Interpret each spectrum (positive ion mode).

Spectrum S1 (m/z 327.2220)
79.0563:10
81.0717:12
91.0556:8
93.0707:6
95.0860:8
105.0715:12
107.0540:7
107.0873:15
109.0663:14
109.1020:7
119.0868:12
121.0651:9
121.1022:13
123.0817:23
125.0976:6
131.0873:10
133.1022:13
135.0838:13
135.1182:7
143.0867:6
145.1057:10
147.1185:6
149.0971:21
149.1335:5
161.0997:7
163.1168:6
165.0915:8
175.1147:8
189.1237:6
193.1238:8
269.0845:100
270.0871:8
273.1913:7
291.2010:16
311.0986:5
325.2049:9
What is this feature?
Neutral losses: 2 H2O to 291.2010. Fragments with one fitting formula: 149.0971 C10H13O+, 133.1022 C10H13+, 123.0817 C8H11O+, 121.1022 C9H13+, 119.0868 C9H11+, 109.1020 C8H13+, 95.0860 C7H11+, 91.0556 C7H7+. No formula scored well. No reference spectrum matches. Retention 245 s.

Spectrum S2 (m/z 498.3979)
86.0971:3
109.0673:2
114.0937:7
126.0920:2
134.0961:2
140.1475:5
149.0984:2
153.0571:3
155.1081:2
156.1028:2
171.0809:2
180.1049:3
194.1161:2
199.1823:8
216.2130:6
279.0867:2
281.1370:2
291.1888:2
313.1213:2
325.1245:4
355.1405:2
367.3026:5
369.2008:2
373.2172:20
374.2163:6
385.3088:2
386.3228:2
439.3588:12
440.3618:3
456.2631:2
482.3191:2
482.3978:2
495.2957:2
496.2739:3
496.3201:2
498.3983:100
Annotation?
Fragments with one fitting formula: 155.1081 C9H15O2+, 86.0971 C5H12N+. No formula scored well. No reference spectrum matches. Retention 248 s.

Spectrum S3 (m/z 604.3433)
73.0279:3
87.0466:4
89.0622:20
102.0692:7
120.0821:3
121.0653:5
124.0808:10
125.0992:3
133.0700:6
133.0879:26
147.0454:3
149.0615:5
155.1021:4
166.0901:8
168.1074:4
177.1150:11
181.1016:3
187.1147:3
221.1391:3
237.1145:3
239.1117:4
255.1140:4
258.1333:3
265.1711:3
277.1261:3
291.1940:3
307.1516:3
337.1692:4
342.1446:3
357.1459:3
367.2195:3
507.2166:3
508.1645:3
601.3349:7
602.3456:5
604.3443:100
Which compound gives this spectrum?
Fragments with one fitting formula: 120.0821 C8H10N+, 73.0279 C3H5O2+. No formula scored well. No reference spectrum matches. Retention 249 s.

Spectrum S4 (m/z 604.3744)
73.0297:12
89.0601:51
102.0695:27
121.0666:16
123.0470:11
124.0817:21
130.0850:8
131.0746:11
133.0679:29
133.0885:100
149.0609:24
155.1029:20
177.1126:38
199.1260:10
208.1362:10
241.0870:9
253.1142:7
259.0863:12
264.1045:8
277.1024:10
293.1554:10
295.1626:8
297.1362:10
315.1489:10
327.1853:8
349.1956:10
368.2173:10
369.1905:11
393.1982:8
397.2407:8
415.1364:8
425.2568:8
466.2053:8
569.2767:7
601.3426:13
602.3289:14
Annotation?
Fragments with one fitting formula: 89.0601 C4H9O2+, 73.0297 C3H5O2+. No formula scored well. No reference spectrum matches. Retention 250 s.

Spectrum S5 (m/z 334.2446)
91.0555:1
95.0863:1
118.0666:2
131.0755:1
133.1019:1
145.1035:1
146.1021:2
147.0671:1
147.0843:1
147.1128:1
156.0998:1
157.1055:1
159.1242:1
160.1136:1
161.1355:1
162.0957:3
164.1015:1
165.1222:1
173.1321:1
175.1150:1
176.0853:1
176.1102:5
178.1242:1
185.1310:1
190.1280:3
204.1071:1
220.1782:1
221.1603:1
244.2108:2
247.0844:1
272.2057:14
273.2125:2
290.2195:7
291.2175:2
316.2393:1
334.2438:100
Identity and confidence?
Fragments with one fitting formula: 133.1019 C10H13+, 118.0666 C8H8N+, 95.0863 C7H11+, 91.0555 C7H7+. No formula scored well. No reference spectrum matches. Retention 256 s.

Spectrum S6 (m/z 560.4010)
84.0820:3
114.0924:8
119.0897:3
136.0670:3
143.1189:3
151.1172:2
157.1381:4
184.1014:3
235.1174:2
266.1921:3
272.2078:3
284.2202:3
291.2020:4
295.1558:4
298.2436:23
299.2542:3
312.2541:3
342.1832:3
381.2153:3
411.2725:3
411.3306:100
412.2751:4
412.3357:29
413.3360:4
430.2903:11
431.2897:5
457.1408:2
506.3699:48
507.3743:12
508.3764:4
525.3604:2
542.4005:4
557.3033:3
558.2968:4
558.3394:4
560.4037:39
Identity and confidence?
Neutral losses: 3 H2O to 506.3699. Fragments with one fitting formula: 114.0924 C6H12NO+. No formula scored well. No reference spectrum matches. Retention 257 s.

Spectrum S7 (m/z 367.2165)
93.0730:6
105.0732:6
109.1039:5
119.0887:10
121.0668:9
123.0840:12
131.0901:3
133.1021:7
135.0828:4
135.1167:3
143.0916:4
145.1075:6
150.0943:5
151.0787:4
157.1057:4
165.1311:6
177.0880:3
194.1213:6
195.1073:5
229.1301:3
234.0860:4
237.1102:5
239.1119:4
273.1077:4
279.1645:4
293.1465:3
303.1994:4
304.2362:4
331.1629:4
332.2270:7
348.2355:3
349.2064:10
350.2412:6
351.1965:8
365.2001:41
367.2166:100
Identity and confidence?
Neutral losses: H2O to 349.2064, CH2O2 + H2O to 303.1994. Fragments with one fitting formula: 145.1075 C5H13N4O+, 135.1167 C10H15+, 133.1021 C10H13+. No formula scored well. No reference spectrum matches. Retention 264 s.

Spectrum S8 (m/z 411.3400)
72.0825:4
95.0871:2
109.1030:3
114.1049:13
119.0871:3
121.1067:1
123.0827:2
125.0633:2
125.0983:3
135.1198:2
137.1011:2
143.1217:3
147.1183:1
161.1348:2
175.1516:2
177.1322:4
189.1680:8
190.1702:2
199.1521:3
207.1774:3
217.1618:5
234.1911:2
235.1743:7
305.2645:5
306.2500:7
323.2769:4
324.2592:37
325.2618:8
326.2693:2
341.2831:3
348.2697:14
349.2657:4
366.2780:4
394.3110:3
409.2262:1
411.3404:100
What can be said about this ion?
Tentative formulas, best first: C24H47N2OS+ (58% of fragment height). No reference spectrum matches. Retention 270 s.

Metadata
Organism: Ceratotherium simum simum
Acquired on: maXis
Preparation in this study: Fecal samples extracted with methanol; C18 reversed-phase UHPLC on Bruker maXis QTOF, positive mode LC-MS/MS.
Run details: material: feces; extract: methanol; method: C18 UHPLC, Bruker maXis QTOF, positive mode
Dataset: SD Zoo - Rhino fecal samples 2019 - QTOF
